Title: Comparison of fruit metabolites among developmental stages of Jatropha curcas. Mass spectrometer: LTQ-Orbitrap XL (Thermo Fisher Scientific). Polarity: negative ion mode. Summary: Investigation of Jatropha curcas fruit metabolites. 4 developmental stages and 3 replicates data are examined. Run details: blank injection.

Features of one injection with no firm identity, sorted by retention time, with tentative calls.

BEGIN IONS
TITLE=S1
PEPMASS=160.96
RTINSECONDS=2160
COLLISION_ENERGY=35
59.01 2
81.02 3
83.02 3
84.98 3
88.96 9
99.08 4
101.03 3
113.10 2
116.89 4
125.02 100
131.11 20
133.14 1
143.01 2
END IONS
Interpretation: Tentative composition C6H3Cl2O-. A better scan would help confirm this.

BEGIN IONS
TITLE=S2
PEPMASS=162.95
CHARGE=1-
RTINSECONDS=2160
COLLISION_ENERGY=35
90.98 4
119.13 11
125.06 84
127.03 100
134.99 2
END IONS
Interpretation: Tentative composition C6H3Cl2O-. The selected precursor is its M+2 isotope peak.

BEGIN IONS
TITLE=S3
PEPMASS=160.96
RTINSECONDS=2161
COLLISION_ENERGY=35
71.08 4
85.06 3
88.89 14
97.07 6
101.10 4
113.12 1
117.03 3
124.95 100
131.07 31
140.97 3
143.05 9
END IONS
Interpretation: Tentative composition C6H3Cl2O-. A better scan would help confirm this.

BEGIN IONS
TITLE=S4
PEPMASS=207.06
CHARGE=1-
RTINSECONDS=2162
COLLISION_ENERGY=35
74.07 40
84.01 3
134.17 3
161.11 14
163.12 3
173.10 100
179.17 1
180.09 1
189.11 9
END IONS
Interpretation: Tentative composition C10H11N2OS-. Possibly formed in the source.

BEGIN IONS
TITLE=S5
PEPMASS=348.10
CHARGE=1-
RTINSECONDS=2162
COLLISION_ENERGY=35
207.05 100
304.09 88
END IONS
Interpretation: [M-H]- of C16H19N3O4S; a weak lead is Ampicillin, CC1(C)SC2C(NC(=O)C(N)c3ccccc3)C(=O)N2C1C(=O)O or something close to it. A better scan would help confirm this.
Chance of each structure for C16H19N3O4S [M-H]-: Ampicillin, CC1(C)SC2C(NC(=O)C(N)c3ccccc3)C(=O)N2C1C(=O)O (0.56) | CC1(C)SC2CN(NC(=O)Cc3ccccc3)C(=O)N2C1C(=O)O (0.06) | Penicillin T, CC1(C)SC2C(NC(=O)Cc3ccc(N)cc3)C(=O)N2C1C(=O)O (0.06) | cephradine, CC1=C(C(=O)O)N2C(=O)C(NC(=O)C(N)C3=CCC=CC3)C2SC1 (0.04) | other (0.28)

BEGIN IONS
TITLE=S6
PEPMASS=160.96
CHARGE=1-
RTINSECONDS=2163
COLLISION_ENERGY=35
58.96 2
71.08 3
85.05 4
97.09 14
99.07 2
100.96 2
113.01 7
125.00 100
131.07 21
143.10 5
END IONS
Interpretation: Tentative composition C6H3Cl2O-. A better scan would help confirm this.

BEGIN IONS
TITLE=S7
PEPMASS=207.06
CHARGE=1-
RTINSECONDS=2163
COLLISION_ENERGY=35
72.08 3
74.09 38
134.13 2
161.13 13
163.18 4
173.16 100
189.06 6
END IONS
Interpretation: Tentative composition C10H11N2OS-. Possibly formed in the source.

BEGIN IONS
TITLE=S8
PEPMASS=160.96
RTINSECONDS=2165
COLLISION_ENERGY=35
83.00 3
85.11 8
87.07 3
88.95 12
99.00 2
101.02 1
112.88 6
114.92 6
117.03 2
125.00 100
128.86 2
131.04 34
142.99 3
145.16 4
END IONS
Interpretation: Tentative composition C6H3Cl2O-. A better scan would help confirm this.

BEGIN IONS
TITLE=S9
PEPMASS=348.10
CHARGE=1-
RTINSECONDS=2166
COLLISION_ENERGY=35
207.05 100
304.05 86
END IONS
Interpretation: [M-H]- of C16H19N3O4S; a weak lead is Ampicillin, CC1(C)SC2C(NC(=O)C(N)c3ccccc3)C(=O)N2C1C(=O)O or something close to it. A better scan would help confirm this.
Chance of each structure for C16H19N3O4S [M-H]-: Ampicillin, CC1(C)SC2C(NC(=O)C(N)c3ccccc3)C(=O)N2C1C(=O)O (0.56) | CC1(C)SC2CN(NC(=O)Cc3ccccc3)C(=O)N2C1C(=O)O (0.06) | Penicillin T, CC1(C)SC2C(NC(=O)Cc3ccc(N)cc3)C(=O)N2C1C(=O)O (0.06) | cephradine, CC1=C(C(=O)O)N2C(=O)C(NC(=O)C(N)C3=CCC=CC3)C2SC1 (0.04) | other (0.28)

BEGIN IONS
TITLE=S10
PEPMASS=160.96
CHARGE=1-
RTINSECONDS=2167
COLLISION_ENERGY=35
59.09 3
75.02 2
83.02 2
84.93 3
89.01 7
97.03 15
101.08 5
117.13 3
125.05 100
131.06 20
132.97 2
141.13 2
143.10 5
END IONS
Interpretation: Tentative composition C6H3Cl2O-. A better scan would help confirm this.

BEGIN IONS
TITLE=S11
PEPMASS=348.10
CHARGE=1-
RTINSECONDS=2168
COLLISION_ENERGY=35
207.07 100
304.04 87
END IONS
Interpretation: [M-H]- of C16H19N3O4S; a weak lead is Ampicillin, CC1(C)SC2C(NC(=O)C(N)c3ccccc3)C(=O)N2C1C(=O)O or something close to it. A better scan would help confirm this.
Chance of each structure for C16H19N3O4S [M-H]-: Ampicillin, CC1(C)SC2C(NC(=O)C(N)c3ccccc3)C(=O)N2C1C(=O)O (0.56) | CC1(C)SC2CN(NC(=O)Cc3ccccc3)C(=O)N2C1C(=O)O (0.06) | Penicillin T, CC1(C)SC2C(NC(=O)Cc3ccc(N)cc3)C(=O)N2C1C(=O)O (0.06) | cephradine, CC1=C(C(=O)O)N2C(=O)C(NC(=O)C(N)C3=CCC=CC3)C2SC1 (0.04) | other (0.28)

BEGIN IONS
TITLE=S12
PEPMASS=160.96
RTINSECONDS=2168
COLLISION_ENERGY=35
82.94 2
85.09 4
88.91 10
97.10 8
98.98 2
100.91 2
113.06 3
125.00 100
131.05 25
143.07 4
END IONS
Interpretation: Tentative composition C6H3Cl2O-. A better scan would help confirm this.

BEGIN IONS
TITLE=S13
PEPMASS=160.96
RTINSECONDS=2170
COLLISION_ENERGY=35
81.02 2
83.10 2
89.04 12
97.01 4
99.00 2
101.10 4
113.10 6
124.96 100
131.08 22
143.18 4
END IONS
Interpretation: Tentative composition C6H3Cl2O-. A better scan would help confirm this.

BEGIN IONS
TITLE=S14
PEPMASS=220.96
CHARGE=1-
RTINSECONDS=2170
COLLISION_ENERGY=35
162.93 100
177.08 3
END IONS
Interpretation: The ion is C8H5Cl2O3-. The selected precursor is its M+2 isotope peak.

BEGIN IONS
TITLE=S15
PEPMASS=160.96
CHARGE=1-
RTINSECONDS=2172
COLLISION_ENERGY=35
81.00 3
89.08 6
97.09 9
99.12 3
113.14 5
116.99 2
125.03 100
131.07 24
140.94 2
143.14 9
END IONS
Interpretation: Tentative composition C6H3Cl2O-. Possibly formed in the source.
